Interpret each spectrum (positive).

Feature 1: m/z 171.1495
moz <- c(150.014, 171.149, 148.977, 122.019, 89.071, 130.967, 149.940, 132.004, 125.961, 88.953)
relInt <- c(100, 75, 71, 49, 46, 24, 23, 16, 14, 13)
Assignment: Tentative composition C9H19N2O+. The call may need more than this one scan. Some main peaks are unassigned, so the spectrum may be mixed. tR 241 s.

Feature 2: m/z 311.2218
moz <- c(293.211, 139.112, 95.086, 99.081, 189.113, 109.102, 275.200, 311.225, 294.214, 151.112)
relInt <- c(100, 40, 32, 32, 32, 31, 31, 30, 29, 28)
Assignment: The ion is C18H31O4+. tR 243 s.

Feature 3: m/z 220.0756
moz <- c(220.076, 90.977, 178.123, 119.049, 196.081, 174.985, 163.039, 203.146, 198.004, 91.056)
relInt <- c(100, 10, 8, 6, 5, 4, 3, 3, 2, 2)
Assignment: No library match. No confident formula. tR 244 s.

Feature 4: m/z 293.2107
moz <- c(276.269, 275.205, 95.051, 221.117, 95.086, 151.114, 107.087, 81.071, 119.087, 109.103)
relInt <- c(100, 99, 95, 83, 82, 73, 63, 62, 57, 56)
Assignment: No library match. No confident formula. Small ions: 95.086 C7H11+. tR 245 s.

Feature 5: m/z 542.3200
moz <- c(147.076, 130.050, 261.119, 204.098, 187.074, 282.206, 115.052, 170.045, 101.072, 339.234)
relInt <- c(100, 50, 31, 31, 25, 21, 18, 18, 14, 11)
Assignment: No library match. No confident formula. Small ions: 147.076 C5H11N2O3+, 130.050 C5H8NO3+. tR 245 s.

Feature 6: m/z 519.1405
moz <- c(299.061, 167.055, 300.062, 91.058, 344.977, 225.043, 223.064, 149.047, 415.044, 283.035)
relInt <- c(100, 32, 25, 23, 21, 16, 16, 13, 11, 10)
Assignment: Reads as siloxane background ion. Estimated probability 0.95. tR 246 s.

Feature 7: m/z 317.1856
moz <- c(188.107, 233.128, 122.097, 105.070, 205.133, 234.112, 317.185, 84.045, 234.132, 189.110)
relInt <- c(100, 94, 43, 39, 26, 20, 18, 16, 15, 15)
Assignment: Tentatively julocrotine, CCC(C)C(=O)NC1CCC(=O)N(CCc2ccccc2)C1=O (C18H24N2O3, [M+H]+). Likely class: Carboxylic acids and derivatives. Estimated probability 0.54. tR 246 s.
Annotated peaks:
  317.185 = C18H25N2O3+ precursor
  234.112 = C13H16NO3+ (C5H9N lost)
  233.128 = C13H17N2O2+ (C5H8O lost)
  205.133 = C12H17N2O+
  188.107 = C12H14NO+
  122.097 = C8H12N+
  105.070 = C8H9+
  84.045 = C4H6NO+
Structure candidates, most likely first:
  julocrotine, CCC(C)C(=O)NC1CCC(=O)N(CCc2ccccc2)C1=O as [M+H]+ (0.54)
  CC(C)CC(=O)NC(CCC(=O)NCCc1ccccc1)C(=O)O as [M+H-H2O]+ (in silico) (0.04)
  something else (0.42)

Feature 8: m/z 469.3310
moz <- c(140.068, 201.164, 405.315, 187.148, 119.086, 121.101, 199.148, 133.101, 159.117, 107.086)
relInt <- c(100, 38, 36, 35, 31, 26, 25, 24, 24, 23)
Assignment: The ion is C30H45O4+. Likely class: Prenol lipids. Estimated probability 1.00. tR 248 s.
Annotated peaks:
  405.315 = C29H41O+ (CH2O2 + H2O lost)
  201.164 = C15H21+
  199.148 = C15H19+
  187.148 = C14H19+
  159.117 = C12H15+
  133.101 = C10H13+
  121.101 = C9H13+
  119.086 = C9H11+
  107.086 = C8H11+

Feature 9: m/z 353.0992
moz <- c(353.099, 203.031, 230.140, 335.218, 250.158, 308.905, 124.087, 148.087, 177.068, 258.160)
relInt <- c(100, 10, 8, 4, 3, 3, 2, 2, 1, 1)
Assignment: Likely formula C18H18O6 ([M+Na]+, ion C18H18NaO6+). tR 248 s.

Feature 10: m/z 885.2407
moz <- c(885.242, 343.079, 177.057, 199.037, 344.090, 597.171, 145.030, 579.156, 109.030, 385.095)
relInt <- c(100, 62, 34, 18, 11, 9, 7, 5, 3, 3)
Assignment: Tentatively COc1cc(C=CC(=O)OCC2OC(COC(C)=O)(OC3OC(COC(C)=O)C(O)C(OC(C)=O)C3OC(C)=O)C(OC(=O)C=Cc3ccc(O)c(OC)c3)C2O)ccc1O or a related isomer (C40H46O21, [M+Na]+). Likely class: Carboxylic acids and derivatives. Estimated probability 0.53. tR 249 s.
Annotated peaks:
  885.242 = C40H46NaO21+ precursor
  597.171 = C32H30NaO10+
  344.090 = C18H16O7+•
  343.079 = C16H16NaO7+
  199.037 = C10H8NaO3+
Structure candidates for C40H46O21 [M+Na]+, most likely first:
  COc1cc(C=CC(=O)OCC2OC(COC(C)=O)(OC3OC(COC(C)=O)C(OC(C)=O)C(O)C3OC(C)=O)C(OC(=O)C=Cc3ccc(O)c(OC)c3)C2O)ccc1O (0.30)
  COc1cc(C=CC(=O)OCC2OC(COC(C)=O)(OC3OC(COC(C)=O)C(O)C(OC(C)=O)C3OC(C)=O)C(OC(=O)C=Cc3ccc(O)c(OC)c3)C2O)ccc1O (0.19)
  COc1cc(C=CC(=O)OCC2OC(COC(C)=O)(OC3OC(COC(C)=O)C(OC(C)=O)C(OC(C)=O)C3O)C(OC(=O)C=Cc3ccc(O)c(OC)c3)C2O)ccc1O (0.12)
  COc1cc(C=CC(=O)OCC2OC(CO)(OC3OC(COC(C)=O)C(OC(C)=O)C(OC(C)=O)C3OC(C)=O)C(OC(=O)C=Cc3ccc(O)c(OC)c3)C2O)ccc1O (0.06)
  something else (0.33)

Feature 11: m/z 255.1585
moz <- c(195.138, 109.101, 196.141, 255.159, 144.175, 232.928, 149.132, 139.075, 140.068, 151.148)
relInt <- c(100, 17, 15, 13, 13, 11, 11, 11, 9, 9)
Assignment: Likely formula C14H22O4 ([M+H]+, ion C14H23O4+). Estimated probability 0.84. tR 250 s.
Annotated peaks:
  255.159 = C14H23O4+ precursor
  195.138 = C12H19O2+ (C2H4O2 lost)
  151.148 = C11H19+
  149.132 = C11H17+
  139.075 = C8H11O2+
  109.101 = C8H13+

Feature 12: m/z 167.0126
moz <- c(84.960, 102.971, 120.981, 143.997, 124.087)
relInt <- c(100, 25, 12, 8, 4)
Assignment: Reads as inorganic or metal-containing ion. Estimated probability 0.80. tR 251 s.

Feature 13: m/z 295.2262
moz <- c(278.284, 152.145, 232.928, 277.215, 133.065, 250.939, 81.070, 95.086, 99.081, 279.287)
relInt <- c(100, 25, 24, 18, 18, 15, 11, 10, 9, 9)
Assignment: Tentative composition C18H31O3+. A better scan would help confirm this. Some main peaks are unassigned, so the spectrum may be mixed. tR 251 s.

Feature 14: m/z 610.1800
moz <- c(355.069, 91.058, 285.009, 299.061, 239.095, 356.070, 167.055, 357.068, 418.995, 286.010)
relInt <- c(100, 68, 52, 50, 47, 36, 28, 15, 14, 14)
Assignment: Reads as siloxane background ion. Estimated probability 0.95. tR 251 s.

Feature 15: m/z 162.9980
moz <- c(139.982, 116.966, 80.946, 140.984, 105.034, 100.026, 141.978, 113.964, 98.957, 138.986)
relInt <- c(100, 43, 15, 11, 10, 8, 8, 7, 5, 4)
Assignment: Reads as inorganic or metal-containing ion. Estimated probability 0.80. tR 252 s.

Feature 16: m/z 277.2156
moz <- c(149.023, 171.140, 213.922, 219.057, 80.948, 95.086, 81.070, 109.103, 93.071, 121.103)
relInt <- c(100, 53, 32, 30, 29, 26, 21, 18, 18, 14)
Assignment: The ion is C18H29O2+. A better scan would help confirm this. Some main peaks are unassigned, so the spectrum may be mixed. tR 253 s.

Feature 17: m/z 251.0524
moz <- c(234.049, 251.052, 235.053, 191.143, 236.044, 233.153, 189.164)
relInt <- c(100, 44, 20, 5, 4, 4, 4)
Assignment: Tentative composition C10H12NaO6+. Estimated probability 0.75. tR 253 s.
Annotated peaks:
  251.052 = C10H12NaO6+ precursor
  234.049 = C10H11NaO5+•

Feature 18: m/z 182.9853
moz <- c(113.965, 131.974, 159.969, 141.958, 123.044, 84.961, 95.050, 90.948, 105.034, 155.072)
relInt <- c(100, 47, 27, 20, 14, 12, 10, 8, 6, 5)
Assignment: Reads as inorganic or metal-containing ion. Estimated probability 0.80. tR 256 s.

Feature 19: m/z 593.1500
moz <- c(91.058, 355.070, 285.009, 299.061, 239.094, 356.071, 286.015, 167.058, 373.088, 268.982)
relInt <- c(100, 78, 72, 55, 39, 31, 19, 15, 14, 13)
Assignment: Reads as siloxane background ion. Estimated probability 0.95. tR 256 s.

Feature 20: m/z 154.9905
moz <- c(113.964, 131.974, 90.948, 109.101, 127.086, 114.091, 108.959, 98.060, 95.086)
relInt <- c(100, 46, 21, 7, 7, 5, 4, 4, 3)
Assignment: Reads as inorganic or metal-containing ion. Estimated probability 0.80. tR 257 s.

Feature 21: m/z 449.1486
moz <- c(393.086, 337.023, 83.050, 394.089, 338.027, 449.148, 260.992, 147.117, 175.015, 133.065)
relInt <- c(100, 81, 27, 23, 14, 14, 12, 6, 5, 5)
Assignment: Tentatively CC(C)(C)c1ccc(OP2(=O)OCC3(COP(=O)(O)OC3)CO2)c(C(C)(C)C)c1 (C19H30O8P2, [M+H]+). Estimated probability 0.55. tR 257 s.
Annotated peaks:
  449.148 = C19H31O8P2+ precursor
  393.086 = C15H23O8P2+ (C4H8 lost)
  337.023 = C11H15O8P2+
  260.992 = C5H11O8P2+
  175.015 = C6H8O4P+
  147.117 = C11H15+
  133.065 = C9H9O+
  83.050 = C5H7O+
Structure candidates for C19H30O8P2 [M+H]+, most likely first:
  CC(C)(C)c1ccc(OP2(=O)OCC3(COP(=O)(O)OC3)CO2)c(C(C)(C)C)c1 (0.55)
  something else (0.45)

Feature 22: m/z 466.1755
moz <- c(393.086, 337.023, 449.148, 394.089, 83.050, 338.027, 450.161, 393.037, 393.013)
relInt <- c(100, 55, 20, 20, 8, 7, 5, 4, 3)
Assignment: Tentative composition C19H34NO8P2+. This ion alone may not settle the call. Estimated probability 0.54. tR 258 s.
Annotated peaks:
  449.148 = C19H31O8P2+ (NH3 lost)
  393.086 = C15H23O8P2+ (C4H11N lost)
  337.023 = C11H15O8P2+
  83.050 = C5H7O+

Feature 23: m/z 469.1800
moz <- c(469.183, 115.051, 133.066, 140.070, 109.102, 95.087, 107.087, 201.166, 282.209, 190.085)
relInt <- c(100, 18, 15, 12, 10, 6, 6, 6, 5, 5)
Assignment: Tentative composition C24H30NaO8+. A better scan would help confirm this. tR 258 s.

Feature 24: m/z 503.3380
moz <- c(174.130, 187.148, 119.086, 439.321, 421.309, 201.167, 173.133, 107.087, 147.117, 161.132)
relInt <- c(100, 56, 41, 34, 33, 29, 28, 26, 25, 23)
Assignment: Likely formula C30H46O6 ([M+H]+, ion C30H47O6+). tR 260 s.

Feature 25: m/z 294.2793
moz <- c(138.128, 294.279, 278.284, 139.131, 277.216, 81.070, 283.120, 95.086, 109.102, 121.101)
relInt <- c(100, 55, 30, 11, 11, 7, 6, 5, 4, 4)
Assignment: Tentative composition C19H36NO+. A better scan would help confirm this. Estimated probability 0.81. tR 261 s.
Annotated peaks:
  294.279 = C19H36NO+ precursor
  138.128 = C9H16N+
  121.101 = C9H13+
  109.102 = C8H13+
  95.086 = C7H11+
  81.070 = C6H9+

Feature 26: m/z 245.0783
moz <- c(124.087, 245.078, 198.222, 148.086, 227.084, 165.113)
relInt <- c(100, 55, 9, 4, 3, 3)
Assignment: The ion is C12H14NaO4+. This ion alone may not settle the call. tR 262 s.

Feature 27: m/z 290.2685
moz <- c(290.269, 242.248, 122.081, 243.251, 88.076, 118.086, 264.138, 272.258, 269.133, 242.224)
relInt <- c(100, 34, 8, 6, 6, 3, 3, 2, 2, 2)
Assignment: Likely formula C16H35NO3 ([M+H]+, ion C16H36NO3+). Likely class: Organonitrogen compounds. Estimated probability 0.78. tR 263 s.
Annotated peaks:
  290.269 = C16H36NO3+ precursor
  272.258 = C16H34NO2+ (H2O lost)
  242.248 = C15H32NO+ (CH4O2 lost)
  122.081 = C4H12NO3+
  118.086 = C5H12NO2+
  88.076 = C4H10NO+
Structure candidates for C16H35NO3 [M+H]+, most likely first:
  N,N-bis(2-hydroxyethyl)dodecan-1-amine oxide, CCCCCCCCCCCC[N+]([O-])(CCO)CCO (0.46)
  something else (0.54)

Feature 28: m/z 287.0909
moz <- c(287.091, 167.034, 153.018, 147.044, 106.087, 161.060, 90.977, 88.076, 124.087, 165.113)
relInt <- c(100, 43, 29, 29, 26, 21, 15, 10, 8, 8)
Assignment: Tentatively COc1cc(O)cc2c1C(=O)CC(c1ccc(O)cc1)O2 or a related isomer (C16H14O5, [M+H]+). Likely class: Flavonoids. Estimated probability 0.56. tR 264 s.
Annotated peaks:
  287.091 = C16H15O5+ precursor
  167.034 = C8H7O4+
  161.060 = C10H9O2+
  153.018 = C7H5O4+
  147.044 = C9H7O2+
Structure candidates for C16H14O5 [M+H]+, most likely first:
  COc1cc(O)cc2c1C(=O)CC(c1ccc(O)cc1)O2 (0.14)
  Sakuranetin, COc1cc(O)c2c(c1)OC(c1ccc(O)cc1)CC2=O (0.10)
  isosakuranetin, COc1ccc(C2CC(=O)c3c(O)cc(O)cc3O2)cc1 (0.06)
  Poriol, Cc1c(O)cc2c(c1O)C(=O)CC(c1ccc(O)cc1)O2 (0.03)
  something else (0.67)

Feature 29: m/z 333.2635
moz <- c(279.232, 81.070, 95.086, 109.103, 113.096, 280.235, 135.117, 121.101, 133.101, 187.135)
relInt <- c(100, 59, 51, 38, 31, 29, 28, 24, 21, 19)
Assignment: Likely formula C18H36O5 ([M+H]+, ion C18H37O5+). Likely class: Fatty Acyls. Estimated probability 1.00. tR 265 s.
Annotated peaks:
  279.232 = C18H31O2+ (3 H2O lost)
  135.117 = C10H15+
  133.101 = C10H13+
  121.101 = C9H13+
  113.096 = C7H13O+
  95.086 = C7H11+
  81.070 = C6H9+
Structure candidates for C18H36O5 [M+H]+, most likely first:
  9,11,12-trihydroxyoctadecanoic acid, CCCCCCC(O)C(O)CC(O)CCCCCCCC(=O)O (0.09)
  10,11,12-trihydroxyoctadecanoic acid, CCCCCCC(O)C(O)C(O)CCCCCCCCC(=O)O (0.06)
  9,10,12-trihydroxyoctadecanoic acid, CCCCCCC(O)CC(O)C(O)CCCCCCCC(=O)O (0.05)
  something else (0.80)

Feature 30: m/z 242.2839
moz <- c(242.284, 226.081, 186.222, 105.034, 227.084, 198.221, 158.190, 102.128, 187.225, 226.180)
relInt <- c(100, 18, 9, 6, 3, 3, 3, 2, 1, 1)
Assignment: The ion is C16H36N+. tR 266 s.

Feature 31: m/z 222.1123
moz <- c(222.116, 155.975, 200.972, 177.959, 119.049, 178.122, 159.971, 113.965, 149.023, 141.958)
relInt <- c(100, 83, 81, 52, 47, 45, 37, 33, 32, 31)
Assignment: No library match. No confident formula. Neutral losses: CO2 to 178.122. tR 268 s.

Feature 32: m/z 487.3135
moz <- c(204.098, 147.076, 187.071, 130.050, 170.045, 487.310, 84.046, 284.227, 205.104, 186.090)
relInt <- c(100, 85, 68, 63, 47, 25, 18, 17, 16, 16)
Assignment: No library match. No confident formula. Small ions: 147.076 C5H11N2O3+, 130.050 C5H8NO3+. tR 268 s.

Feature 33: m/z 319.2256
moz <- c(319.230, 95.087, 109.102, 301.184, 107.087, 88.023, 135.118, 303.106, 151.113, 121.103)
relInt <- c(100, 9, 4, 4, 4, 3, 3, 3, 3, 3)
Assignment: Tentative composition C20H31O3+. tR 269 s.

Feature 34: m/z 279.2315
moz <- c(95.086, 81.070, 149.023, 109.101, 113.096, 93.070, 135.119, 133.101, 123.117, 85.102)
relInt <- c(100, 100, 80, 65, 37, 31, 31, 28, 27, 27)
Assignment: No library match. No confident formula. Small ions: 133.101 C10H13+, 123.117 C9H15+, 109.101 C8H13+, 95.086 C7H11+, 93.070 C7H9+, 85.102 C6H13+, 81.070 C6H9+. tR 270 s.

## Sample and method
Organism listed for the study: Homo sapiens
Instrument: Q Exactive
Preparation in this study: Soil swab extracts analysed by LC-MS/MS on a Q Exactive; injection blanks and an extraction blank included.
Setting: pine forest
Time: 6 days since placement
Health: post rupture
Material: soil beneath corpse left hip
Treatment: corpse decomposition
Title: Soil from Forensics Body Decomposition Project
Tags: Corpse, Swab, Decomposition
